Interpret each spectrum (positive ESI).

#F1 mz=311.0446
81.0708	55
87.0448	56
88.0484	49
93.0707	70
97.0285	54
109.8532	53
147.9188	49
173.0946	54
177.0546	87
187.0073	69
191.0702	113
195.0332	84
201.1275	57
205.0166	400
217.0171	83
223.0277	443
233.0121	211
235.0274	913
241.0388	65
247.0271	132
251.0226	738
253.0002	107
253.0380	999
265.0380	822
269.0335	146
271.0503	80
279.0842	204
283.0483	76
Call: Reads as metal adduct ion. Elutes at 3.4 min.

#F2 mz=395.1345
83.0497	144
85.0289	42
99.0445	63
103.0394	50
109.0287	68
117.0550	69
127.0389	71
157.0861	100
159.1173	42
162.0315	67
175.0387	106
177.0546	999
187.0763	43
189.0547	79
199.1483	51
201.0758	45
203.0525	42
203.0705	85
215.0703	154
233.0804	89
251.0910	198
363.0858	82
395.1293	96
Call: Candidate ion formulas, none certain: C20H19N4O5+ (score 0.55, explains 100%); C19H23O9+ (score 0.28, explains 91%). The first would be C20H18N4O5 as [M+H]+. Under C20H19N4O5+: fragments: 251.0910 C13H15O5+, 215.0703 C13H11O3+, 203.0705 C12H11O3+, 201.0758 C9H13O5+, 189.0547 C11H9O3+, 187.0763 C12H11O2+, 177.0546 C10H9O3+, 175.0387 C10H7O3+, 159.1173 C12H15+, 157.0861 C8H13O3+, 127.0389 C6H7O3+, 117.0550 C5H9O3+, 109.0287 C6H5O2+, 103.0394 C4H7O3+, 99.0445 C5H7O2+, 85.0289 C4H5O2+, 83.0497 C5H7O+. Elutes at 3.4 min.

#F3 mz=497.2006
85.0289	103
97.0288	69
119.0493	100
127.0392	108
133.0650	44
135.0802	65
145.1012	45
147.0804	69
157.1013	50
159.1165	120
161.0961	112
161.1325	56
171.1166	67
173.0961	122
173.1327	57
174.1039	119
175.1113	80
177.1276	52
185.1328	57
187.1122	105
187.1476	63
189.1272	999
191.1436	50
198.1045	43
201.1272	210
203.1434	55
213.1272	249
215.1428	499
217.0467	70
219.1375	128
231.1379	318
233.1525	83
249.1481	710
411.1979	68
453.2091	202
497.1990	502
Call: Neutral losses: C12H20O10 to 173.0961. Low-mass fragments fit 173.1327 C13H17+, 171.1166 C13H15+, 161.1325 C12H17+, 127.0392 C6H7O3+, 97.0288 C5H5O2+, 85.0289 C4H5O2+. Elutes at 3.4 min.

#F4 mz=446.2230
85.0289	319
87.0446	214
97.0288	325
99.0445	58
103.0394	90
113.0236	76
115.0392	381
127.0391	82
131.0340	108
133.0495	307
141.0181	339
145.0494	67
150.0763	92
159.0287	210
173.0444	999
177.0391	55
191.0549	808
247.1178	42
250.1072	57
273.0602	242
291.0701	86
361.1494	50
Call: Low-mass fragments fit 150.0763 C5H12NO4+, 131.0340 C5H7O4+, 127.0391 C6H7O3+, 115.0392 C5H7O3+, 113.0236 C5H5O3+, 103.0394 C4H7O3+, 99.0445 C5H7O2+, 97.0288 C5H5O2+, 87.0446 C4H7O2+, 85.0289 C4H5O2+. Elutes at 3.2 min.

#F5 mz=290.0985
199.0365	312 C10H8NaO3+ (C3H9NO2 lost)
203.0677	63 C10H12NaO3+ (C3H5NO2 lost)
213.0520	49 C11H10NaO3+ (C2H7NO2 lost)
231.0626	999 C11H12NaO4+ (C2H5NO lost)
249.0730	400 C11H14NaO5+ (C2H3N lost)
Call: Tentative composition C13H17NNaO5+. This ion alone may not settle the call. Elutes at 3.4 min.

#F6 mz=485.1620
85.0289	91 C4H5O2+
95.0860	43 C7H11+
97.0288	53 C5H5O2+
103.0549	42 C8H7+
105.0184	50 C3H5O4+
105.0704	51 C8H9+
107.0862	65 C8H11+
119.0861	67 C9H11+
121.0650	80 C8H9O+
127.0390	41 C6H7O3+
133.1015	42 C10H13+
145.1008	67 C11H13+
159.1171	75 C12H15+
161.1326	82 C12H17+
173.1331	71 C13H17+
177.0547	107 C10H9O3+
190.0862	41
201.1641	121 C15H21+
208.0970	103
217.1562	42 C13H22NaO+
219.0992	55 C11H16NaO3+
219.1749	126 C15H23O+
231.0970	77
232.0965	177
237.1105	71 C11H18NaO4+
237.1849	63 C15H25O2+
245.0633	61 C8H14NaO7+
277.0669	173
278.1012	184
289.0527	77 C9H14NaO9+ (C11H16O3 lost)
305.1678	43
399.1613	218
405.1489	83
441.1726	561 C19H30NaO10+ (CO2 lost)
467.0932	57
485.1620	999 C20H30NaO12+ (precursor)
Call: C20H30NaO12+; most likely C20H30O12 as [M+Na]+. No structure assigned. Elutes at 3.4 min.

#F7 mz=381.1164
85.0289	40 C4H5O2+
104.9927	76
143.0467	999 C8H8NaO+
173.1327	66 C13H17+
199.0367	53 C10H8NaO3+ (C6H14O6 lost)
201.1645	62
219.0627	714 C10H12NaO4+ (C6H10O5 lost)
231.0630	118 C11H12NaO4+ (C5H10O5 lost)
255.1204	102
295.1118	64
381.1158	352 C16H22NaO9+ (precursor)
Call: C16H22NaO9+; most likely C16H22O9 as [M+Na]+. No structure assigned. Elutes at 3.4 min.

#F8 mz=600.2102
122.0272	204 C3H8NO2S+
213.1273	551 C15H17O+
231.1378	999 C15H19O2+
352.1576	156 C18H26NO4S+
370.0807	58 C12H20NO10S+
Call: Tentative composition C27H38NO12S+. Elutes at 3.1 min.

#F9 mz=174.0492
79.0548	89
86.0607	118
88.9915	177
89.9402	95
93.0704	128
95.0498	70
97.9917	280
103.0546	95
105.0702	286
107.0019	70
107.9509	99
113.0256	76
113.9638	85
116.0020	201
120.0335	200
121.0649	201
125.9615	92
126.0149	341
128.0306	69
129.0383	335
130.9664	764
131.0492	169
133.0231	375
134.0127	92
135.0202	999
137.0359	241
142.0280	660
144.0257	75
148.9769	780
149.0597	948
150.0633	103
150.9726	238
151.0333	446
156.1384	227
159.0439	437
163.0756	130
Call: Low-mass fragments fit 103.0546 C8H7+. Elutes at 3.3 min.

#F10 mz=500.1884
87.0445	96 C4H7O2+
175.0388	111 C10H7O3+
190.0862	80 C11H12NO2+
193.0494	117 C10H9O4+
207.0651	204 C11H11O4+
208.0968	219 C11H14NO3+
276.1228	141 C15H18NO4+
278.1020	245 C14H16NO5+
292.1175	57 C15H18NO5+
293.1254	609 C15H19NO5+•
294.1332	999 C15H20NO5+
500.1913	442 C24H31NNaO9+ (precursor)
Call: Tentative composition C24H31NNaO9+. This ion alone may not settle the call. Elutes at 3.3 min.

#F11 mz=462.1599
97.0288	999 C5H5O2+
115.0392	179 C5H7O3+
127.0389	49 C6H7O3+
197.1175	41 C11H17O3+
205.0495	100 C11H9O4+
215.1429	45 C15H19O+
223.0599	117 C11H11O5+
233.1536	62 C15H21O2+
241.0708	51 C11H13O6+
Call: Tentative composition C19H28NO12+. Elutes at 3.3 min.

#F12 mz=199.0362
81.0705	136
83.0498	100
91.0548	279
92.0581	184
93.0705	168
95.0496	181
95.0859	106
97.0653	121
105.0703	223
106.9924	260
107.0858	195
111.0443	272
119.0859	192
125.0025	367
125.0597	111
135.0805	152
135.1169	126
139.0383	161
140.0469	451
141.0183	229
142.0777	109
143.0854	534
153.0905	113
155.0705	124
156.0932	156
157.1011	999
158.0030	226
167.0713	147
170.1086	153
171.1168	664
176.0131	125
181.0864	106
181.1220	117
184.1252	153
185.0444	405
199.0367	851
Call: Tentative composition C10H8NaO3+. May be an in-source fragment. Elutes at 3.4 min.

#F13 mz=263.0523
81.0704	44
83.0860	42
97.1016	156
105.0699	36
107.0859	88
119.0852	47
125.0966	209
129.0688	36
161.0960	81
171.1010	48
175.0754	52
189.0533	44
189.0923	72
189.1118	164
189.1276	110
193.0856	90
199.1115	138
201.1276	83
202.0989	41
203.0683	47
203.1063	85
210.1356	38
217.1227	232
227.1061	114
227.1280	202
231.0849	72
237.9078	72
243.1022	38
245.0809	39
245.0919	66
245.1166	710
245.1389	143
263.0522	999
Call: Tentative composition C11H12NaO6+. This ion alone may not settle the call. Elutes at 3.4 min.

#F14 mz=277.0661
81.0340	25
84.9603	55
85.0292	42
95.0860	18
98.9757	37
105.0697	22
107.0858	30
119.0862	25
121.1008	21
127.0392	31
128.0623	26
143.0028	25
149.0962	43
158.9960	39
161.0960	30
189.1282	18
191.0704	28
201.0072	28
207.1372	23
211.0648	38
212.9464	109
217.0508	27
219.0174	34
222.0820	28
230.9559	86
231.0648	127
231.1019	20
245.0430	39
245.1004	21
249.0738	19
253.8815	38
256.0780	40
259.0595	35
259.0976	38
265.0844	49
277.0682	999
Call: Low-mass fragments fit 119.0862 C9H11+, 107.0858 C8H11+, 105.0697 C8H9+, 95.0860 C7H11+, 85.0292 C4H5O2+, 81.0340 C5H5O+. Elutes at 3.4 min.

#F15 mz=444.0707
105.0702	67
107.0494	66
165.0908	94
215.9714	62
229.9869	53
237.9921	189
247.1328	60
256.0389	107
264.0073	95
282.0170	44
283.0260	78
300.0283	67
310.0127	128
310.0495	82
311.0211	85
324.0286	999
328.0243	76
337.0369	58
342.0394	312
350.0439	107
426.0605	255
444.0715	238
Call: Reads as iron adduct ion (FeC17H24O10+). Elutes at 3.3 min.

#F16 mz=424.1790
97.0288	84 C5H5O2+
105.0702	116 C8H9+
125.0598	103 C7H9O2+
133.0647	55 C9H9O+
151.0753	49 C9H11O2+
165.0909	343 C10H13O2+
193.0858	193 C11H13O3+
197.0808	43 C10H13O4+
211.0963	999 C11H15O4+
248.0913	65
249.0950	118
Call: Tentative composition C17H30NO11+. Elutes at 3.2 min.

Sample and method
Organism or sample type: Stachytarpheta cayennensis
MS platform: Q Exactive
Sample: method: C18 reverse phase, positive mode, Q Exactive; latitude and longitude as deposited: 21.63 N, 158.04 W; material: plant; extract: methanol-water (4:1)
Title: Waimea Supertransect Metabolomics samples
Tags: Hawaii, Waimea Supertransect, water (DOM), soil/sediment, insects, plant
